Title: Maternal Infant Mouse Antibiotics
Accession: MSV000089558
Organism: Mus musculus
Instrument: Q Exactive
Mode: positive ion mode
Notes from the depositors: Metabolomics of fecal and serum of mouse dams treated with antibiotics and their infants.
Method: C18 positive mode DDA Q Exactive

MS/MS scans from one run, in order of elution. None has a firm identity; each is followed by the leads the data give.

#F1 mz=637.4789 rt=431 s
223.1445	999	C12H19N2O2+
269.1500	766	C13H21N2O4+
57.0704	364	C4H9+
381.2754	343	C21H37N2O4+
251.1393	329	C13H19N2O3+
335.1967	255	C18H27N2O4+
423.2863	237	C23H39N2O5+
353.2075	213	C18H29N2O5+
205.1335	150	C12H17N2O+
311.1611	131	C15H23N2O5+
363.2648	122	C21H35N2O3+
465.3321	120	C26H45N2O5+
71.0859	113	C5H11+
139.1232	105	C8H15N2+
224.1477	95
382.2787	89
91.8909	87
335.2696	87	C20H35N2O2+
307.2017	85	C17H27N2O3+
177.1389	77	C11H17N2+
270.1527	77
206.1176	73	C12H16NO2+
Which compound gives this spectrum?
Tentative composition C36H65N2O7+. (p = 0.50)

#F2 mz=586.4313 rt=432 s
213.0760	999	C10H13O5+
211.0604	889	C10H11O5+
193.0498	784	C10H9O4+
181.0497	744	C9H9O4+
253.0709	653	C12H13O6+
235.0968	542	C13H15O4+
295.1181	456	C15H19O6+
189.0911	404	C12H13O2+
163.0756	389	C10H11O2+
209.0813	368	C11H13O4+
149.0600	353	C9H9O2+
207.1019	311	C12H15O3+
249.1126	302	C14H17O4+
207.0655	299	C11H11O4+
285.1338	284	C14H21O6+
71.0859	256	C5H11+
229.0710	255	C10H13O6+
309.1331	242	C16H21O6+
267.1231	233	C14H19O5+
57.0704	220	C4H9+
235.0603	209	C12H11O5+
181.0860	188	C10H13O3+
Best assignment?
Likely formula C32H56O8 ([M+NH4]+, ion C32H60NO8+). A better scan would help confirm this. (p = 0.72)

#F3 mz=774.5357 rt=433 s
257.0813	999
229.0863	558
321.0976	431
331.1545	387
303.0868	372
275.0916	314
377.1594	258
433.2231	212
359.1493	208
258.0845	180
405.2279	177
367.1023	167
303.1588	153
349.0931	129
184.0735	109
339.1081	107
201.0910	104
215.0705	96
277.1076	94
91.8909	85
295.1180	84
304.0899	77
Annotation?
No confident match or formula.

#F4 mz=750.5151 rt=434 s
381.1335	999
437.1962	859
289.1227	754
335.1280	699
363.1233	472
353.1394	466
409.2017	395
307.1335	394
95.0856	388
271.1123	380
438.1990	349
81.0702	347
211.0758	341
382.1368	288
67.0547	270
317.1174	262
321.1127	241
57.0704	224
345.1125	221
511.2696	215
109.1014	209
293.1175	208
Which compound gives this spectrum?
Small ions: 109.1014 C8H13+, 95.0856 C7H11+, 81.0702 C6H9+, 67.0547 C5H7+, 57.0704 C4H9+.

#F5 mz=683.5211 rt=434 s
308.1495	999	C16H22NO5+
221.0447	619	C11H9O5+
239.0553	349	C11H11O6+
71.0859	285	C5H11+
57.0704	284	C4H9+
179.0340	206	C9H7O4+
290.1390	202	C16H20NO4+
244.1334	200	C15H18NO2+
234.1492	197	C14H20NO2+
262.1442	182	C15H20NO3+
309.1526	174
149.0600	172	C9H9O2+
95.0856	163	C7H11+
216.1386	158	C14H18NO+
91.0574	131
81.0702	123	C6H9+
280.1547	117	C15H22NO4+
73.0472	86
359.0289	79
83.0857	75	C6H11+
313.1285	73	C15H21O7+
109.1013	73	C8H13+
Identity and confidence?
Tentative composition C38H71N2O8+. (p = 0.59)

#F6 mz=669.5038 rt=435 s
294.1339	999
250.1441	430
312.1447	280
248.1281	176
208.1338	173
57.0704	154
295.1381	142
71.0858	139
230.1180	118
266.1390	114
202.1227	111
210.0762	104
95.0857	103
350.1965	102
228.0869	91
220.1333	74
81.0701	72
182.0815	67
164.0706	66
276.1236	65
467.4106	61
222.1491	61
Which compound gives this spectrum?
Small ions: 95.0857 C7H11+, 81.0701 C6H9+, 71.0858 C5H11+, 57.0704 C4H9+.

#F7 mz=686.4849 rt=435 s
251.0918	999	C13H15O5+
269.1024	972	C13H17O6+
205.0862	607	C12H13O3+
233.0812	321	C13H13O4+
241.0710	248	C11H13O6+
325.1650	240	C17H25O6+
187.0756	176	C12H11O2+
223.0968	159	C12H15O4+
151.0756	146	C9H11O2+
169.0498	145	C8H9O4+
252.0952	132
270.1057	122
195.0655	115	C10H11O4+
197.0809	106	C10H13O4+
189.0911	103	C12H13O2+
161.0963	98	C11H13O+
71.0859	94	C5H11+
177.0913	89	C11H13O2+
223.0605	85	C11H11O5+
57.0704	83	C4H9+
206.0896	79
159.0807	79	C11H11O+
Annotation?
Likely formula C37H64O10 ([M+NH4]+, ion C37H68NO10+). (p = 0.72)

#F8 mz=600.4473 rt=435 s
225.0761	999	C11H13O5+
207.0654	205	C11H11O4+
179.0705	182	C10H11O3+
197.0810	157	C10H13O4+
226.0794	127
161.0598	98	C10H9O2+
281.1387	84	C15H21O5+
151.0756	81	C9H11O2+
189.0547	63	C11H9O3+
299.1494	55	C15H23O6+
133.0648	51	C9H9O+
71.0859	32
57.0704	27
208.0686	23
411.2747	19
91.8922	19
180.0739	17
198.0844	16
282.1424	15
243.0864	13
162.0634	12
91.0542	11
Annotation?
Likely formula C33H58O8 ([M+NH4]+, ion C33H62NO8+). Likely class: Carboxylic acids and derivatives. (p = 0.82)

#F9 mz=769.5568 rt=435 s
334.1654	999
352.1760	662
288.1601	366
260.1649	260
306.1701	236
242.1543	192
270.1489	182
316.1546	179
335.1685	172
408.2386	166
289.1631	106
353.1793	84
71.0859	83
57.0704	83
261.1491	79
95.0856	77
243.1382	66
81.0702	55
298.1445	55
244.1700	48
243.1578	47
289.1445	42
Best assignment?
Small ions: 95.0856 C7H11+, 81.0702 C6H9+, 71.0859 C5H11+, 57.0704 C4H9+.

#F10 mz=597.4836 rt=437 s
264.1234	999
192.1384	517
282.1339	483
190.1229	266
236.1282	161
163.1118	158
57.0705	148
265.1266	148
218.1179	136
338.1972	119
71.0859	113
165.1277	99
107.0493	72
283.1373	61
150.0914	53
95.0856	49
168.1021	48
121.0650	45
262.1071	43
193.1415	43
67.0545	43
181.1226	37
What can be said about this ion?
Small ions: 165.1277 C11H17O+, 163.1118 C11H15O+, 150.0914 C9H12NO+, 107.0493 C7H7O+, 71.0859 C5H11+, 57.0705 C4H9+.

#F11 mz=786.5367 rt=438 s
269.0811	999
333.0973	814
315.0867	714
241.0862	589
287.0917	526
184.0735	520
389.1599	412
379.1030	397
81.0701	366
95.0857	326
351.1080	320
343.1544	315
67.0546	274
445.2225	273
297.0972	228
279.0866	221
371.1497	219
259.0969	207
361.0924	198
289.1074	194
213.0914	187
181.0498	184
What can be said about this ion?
Small ions: 95.0857 C7H11+, 81.0701 C6H9+, 67.0546 C5H7+.

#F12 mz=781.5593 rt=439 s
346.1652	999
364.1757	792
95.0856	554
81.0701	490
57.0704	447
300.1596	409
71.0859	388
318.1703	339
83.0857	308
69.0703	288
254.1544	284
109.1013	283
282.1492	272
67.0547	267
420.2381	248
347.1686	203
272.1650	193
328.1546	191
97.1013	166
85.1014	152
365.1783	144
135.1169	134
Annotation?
Tentatively the lipid PC 36:5 (C44H78NO8P, [M+H]+). The selected precursor is its M+1 isotope peak. (p = 0.55)

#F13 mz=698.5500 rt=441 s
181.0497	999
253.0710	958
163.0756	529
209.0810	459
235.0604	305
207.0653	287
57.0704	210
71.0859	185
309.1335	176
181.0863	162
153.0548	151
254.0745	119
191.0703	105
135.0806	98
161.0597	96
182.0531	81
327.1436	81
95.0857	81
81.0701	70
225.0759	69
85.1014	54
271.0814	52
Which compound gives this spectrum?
Small ions: 153.0548 C8H9O3+, 135.0806 C9H11O+, 95.0857 C7H11+, 85.1014 C6H13+, 81.0701 C6H9+, 71.0859 C5H11+, 57.0704 C4H9+.

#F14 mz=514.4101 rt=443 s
181.0497	999	C9H9O4+
109.0650	619	C7H9O+
255.1230	164	C13H19O5+
199.0603	155	C9H11O5+
137.0599	105	C8H9O2+
182.0532	94
153.0548	93	C8H9O3+
71.0859	83	C5H11+
57.0704	76	C4H9+
110.0682	43
79.0545	42	C6H7+
155.0705	41	C8H11O3+
81.0701	36
256.1263	24
200.0636	23
97.0649	13
What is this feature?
Tentative composition C29H56NO6+. This spectrum alone may not be enough to confirm it. (p = 0.53)

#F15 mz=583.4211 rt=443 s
225.0762	999	C11H13O5+
207.0657	384	C11H11O4+
179.0707	246	C10H11O3+
133.0648	232	C9H9O+
57.0704	174	C4H9+
226.0795	156
71.0859	134	C5H11+
285.2431	128	C17H33O3+
281.1386	124	C15H21O5+
197.0811	124	C10H13O4+
189.0542	120	C11H9O3+
161.0599	110	C10H9O2+
69.0704	110	C5H9+
95.0857	108	C7H11+
109.1012	97	C8H13+
151.0749	97	C9H11O2+
83.0857	96	C6H11+
339.2905	95	C21H39O3+
89.0597	87
220.2543	86
259.2199	86
313.2734	83	C19H37O3+
Identity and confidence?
Tentative composition C33H59O8+. This ion alone may not settle the call. (p = 0.80)

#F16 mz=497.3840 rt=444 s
181.0496	999	C9H9O4+
109.0650	917	C7H9O+
153.0548	131	C8H9O3+
199.0602	130	C9H11O5+
71.0858	122	C5H11+
182.0530	94
57.0704	91	C4H9+
137.0600	86	C8H9O2+
255.1228	77	C13H19O5+
79.0545	75	C6H7+
155.0703	75	C8H11O3+
110.0683	67
91.8923	55
81.0701	53	C6H9+
133.0863	35
125.0599	34
432.0526	25
283.1753	22
89.0599	22
405.8619	21
167.0163	21
312.9278	18
Which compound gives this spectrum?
Tentative composition C29H53O6+. (p = 0.62).
Possible structures for C29H52O6 [M+H]+ (probability): 2,3-bis(decoxycarbonyl)cyclohexane-1-carboxylic acid, CCCCCCCCCCOC(=O)C1CCCC(C(=O)O)C1C(=O)OCCCCCCCCCC (0.04); CC(C)CCCCCCCOC(=O)C1CCCC(C(=O)O)C1C(=O)OCCCCCCCC(C)C (0.04); 2,6-bis(decoxycarbonyl)cyclohexane-1-carboxylic acid, CCCCCCCCCCOC(=O)C1CCCC(C(=O)OCCCCCCCCCC)C1C(=O)O (0.04); CC(C)CCCCCCCOC(=O)C1CCC(C(=O)O)CC1C(=O)OCCCCCCCC(C)C (0.04); none of these (0.84)

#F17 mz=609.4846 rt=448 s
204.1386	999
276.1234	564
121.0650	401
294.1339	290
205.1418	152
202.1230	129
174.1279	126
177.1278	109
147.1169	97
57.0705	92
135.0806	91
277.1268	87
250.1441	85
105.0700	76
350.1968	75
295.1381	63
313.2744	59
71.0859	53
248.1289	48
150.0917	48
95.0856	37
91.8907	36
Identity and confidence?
Tentative formulas, best first: C35H65N2O6+ (84% of fragment height). Under C35H65N2O6+: fragments: 313.2744 C19H37O3+, 294.1339 C15H20NO5+, 276.1234 C15H18NO4+, 250.1441 C14H20NO3+, 248.1289 C14H18NO3+, 204.1386 C13H18NO+, 202.1230 C13H16NO+, 177.1278 C12H17O+, 174.1279 C12H16N+, 150.0917 C9H12NO+, 147.1169 C11H15+, 135.0806 C9H11O+, 121.0650 C8H9O+, 105.0700 C8H9+, 71.0859 C5H11+, 57.0705 C4H9+.

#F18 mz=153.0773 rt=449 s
112.0507	999	C4H6N3O+ (C2H3N lost)
112.0871	392
111.0667	316	C4H7N4+ (C2H2O lost)
85.0398	296	C3H5N2O+ (C3H4N2 lost)
70.0403	265
136.0872	254
110.0714	233	C5H8N3+ (HNCO lost)
111.0792	189
72.0448	185	C3H6NO+ (C3H3N3 lost)
95.0605	128	C5H7N2+ (CH2N2O lost)
111.0918	107
138.0664	88
95.0241	82	C4H3N2O+ (C2H6N2 lost)
71.0607	61	C3H7N2+ (C3H2N2O lost)
122.0713	59
85.0763	59	C4H9N2+ (C2N2O lost)
59.0609	52	C2H7N2+ (C4H2N2O lost)
83.0606	49	C4H7N2+ (C2H2N2O lost)
71.0244	47	C2H3N2O+ (C4H6N2 lost)
113.0540	45
134.0714	39
109.0762	39
What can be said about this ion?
Tentative composition C6H9N4O+. (p = 0.85)

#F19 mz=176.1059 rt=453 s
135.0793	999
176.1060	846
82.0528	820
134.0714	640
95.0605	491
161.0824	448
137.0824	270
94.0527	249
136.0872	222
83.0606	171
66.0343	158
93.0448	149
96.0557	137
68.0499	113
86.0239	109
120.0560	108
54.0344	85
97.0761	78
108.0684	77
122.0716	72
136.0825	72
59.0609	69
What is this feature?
Small ions: 161.0824 C8H9N4+, 137.0824 C6H9N4+, 136.0872 C7H10N3+, 134.0714 C7H8N3+, 122.0716 C6H8N3+, 120.0560 C6H6N3+, 68.0499 C4H6N+, 66.0343 C4H4N+.

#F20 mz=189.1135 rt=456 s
149.0824	999	C7H9N4+ (C3H4 lost)
148.0871	692	C8H10N3+ (C2H3N lost)
67.0295	592	C3H3N2+
107.0605	575	C6H7N2+ (C4H6N2 lost)
80.0497	305	C5H6N+
189.1137	200	C10H13N4+ (precursor)
66.0342	140	C4H4N+
108.0683	127	C6H8N2+•
108.0557	93	C5H6N3+ (C5H7N lost)
173.0824	69	C9H9N4+ (CH4 lost)
124.0872	69	C6H10N3+ (C4H3N lost)
85.0398	50
109.0398	47
108.0640	43
91.8924	42
81.0450	38
122.0714	37
147.0666	32
150.0853	32
83.0605	30
106.0527	29
56.0499	25
Which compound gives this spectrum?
Composition C10H13N4+; not identified further. A better scan would help confirm this. (p = 0.95)

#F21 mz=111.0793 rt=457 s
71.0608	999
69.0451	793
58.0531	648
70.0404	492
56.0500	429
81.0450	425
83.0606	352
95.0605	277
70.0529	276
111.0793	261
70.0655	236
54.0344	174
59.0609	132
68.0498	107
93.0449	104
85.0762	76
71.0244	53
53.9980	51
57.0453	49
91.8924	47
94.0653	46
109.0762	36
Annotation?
Small ions: 95.0605 C5H7N2+, 83.0606 C4H7N2+, 81.0450 C4H5N2+, 71.0608 C3H7N2+, 70.0655 C4H8N+, 70.0404 C2H4N3+, 69.0451 C3H5N2+, 68.0498 C4H6N+, 56.0500 C3H6N+, 54.0344 C3H4N+.

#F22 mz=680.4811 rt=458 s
495.2665	999	C30H40O4P+
57.0704	823	C4H9+
439.2038	734	C26H32O4P+
383.1411	622	C22H24O4P+
551.3287	388	C34H48O4P+
496.2697	334
327.0786	314	C18H16O4P+
607.3916	260	C38H56O4P+ (C4H11N lost)
440.2070	221
552.3318	142
608.3953	125
384.1451	124
147.1172	112	C11H15+
663.4553	74	C42H64O4P+ (NH3 lost)
81.0701	46	C6H9+
328.0820	45
58.0738	44
55.0293	43
251.0470	42	C12H12O4P+
383.3164	41
497.2763	36
71.0859	34
Which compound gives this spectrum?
[M+NH4]+ of C42H63O4P; best candidate, uncertain: Tris(2,4-di-tert-butylphenyl)phosphate, CC(C)(C)c1ccc(OP(=O)(Oc2ccc(C(C)(C)C)cc2C(C)(C)C)Oc2ccc(C(C)(C)C)cc2C(C)(C)C)c(C(C)(C)C)c1. Likely class: Organic phosphoric acids and derivatives. (p = 0.61).
Possible structures for C42H63O4P [M+NH4]+ (probability): Tris(2,4-di-tert-butylphenyl)phosphate, CC(C)(C)c1ccc(OP(=O)(Oc2ccc(C(C)(C)C)cc2C(C)(C)C)Oc2ccc(C(C)(C)C)cc2C(C)(C)C)c(C(C)(C)C)c1 (0.61); tris(3,5-ditert-butylphenyl) phosphate, CC(C)(C)c1cc(OP(=O)(Oc2cc(C(C)(C)C)cc(C(C)(C)C)c2)Oc2cc(C(C)(C)C)cc(C(C)(C)C)c2)cc(C(C)(C)C)c1 (0.06); none of these (0.33)
